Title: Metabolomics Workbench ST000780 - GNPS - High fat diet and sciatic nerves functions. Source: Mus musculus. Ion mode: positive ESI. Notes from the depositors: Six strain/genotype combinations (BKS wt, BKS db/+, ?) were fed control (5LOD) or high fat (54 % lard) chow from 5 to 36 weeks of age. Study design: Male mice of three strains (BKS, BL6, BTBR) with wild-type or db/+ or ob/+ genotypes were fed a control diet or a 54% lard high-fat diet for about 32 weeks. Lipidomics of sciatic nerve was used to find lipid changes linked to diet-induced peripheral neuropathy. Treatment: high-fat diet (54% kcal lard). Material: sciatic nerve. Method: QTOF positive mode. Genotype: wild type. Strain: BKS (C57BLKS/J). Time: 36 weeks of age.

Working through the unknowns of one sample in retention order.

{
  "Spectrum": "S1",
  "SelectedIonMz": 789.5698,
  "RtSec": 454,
  "data": [[184.0739, 100, "C5H15NO4P+"], [185.0765, 39], [787.0882, 18], [125.0008, 9, "C2H6O4P+"], [184.9638, 6], [525.3721, 4, "C30H54O5P+"], [86.0982, 4], [524.3688, 3], [606.5508, 2]]
}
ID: Tentative composition C42H82N2O9P+.

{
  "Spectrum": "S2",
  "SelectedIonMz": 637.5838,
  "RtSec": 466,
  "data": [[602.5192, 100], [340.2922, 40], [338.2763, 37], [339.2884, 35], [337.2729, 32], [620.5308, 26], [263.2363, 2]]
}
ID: Tentative composition C39H77N2O4+. Much of the strong signal is not assigned to this ion.

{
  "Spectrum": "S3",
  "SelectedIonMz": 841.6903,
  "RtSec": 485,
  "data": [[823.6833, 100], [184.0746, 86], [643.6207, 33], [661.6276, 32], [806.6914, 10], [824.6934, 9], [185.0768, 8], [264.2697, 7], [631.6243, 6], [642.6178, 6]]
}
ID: Precursor loses H2O to 823.6833, C6H12O6 to 661.6276. No formula scored well. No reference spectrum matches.
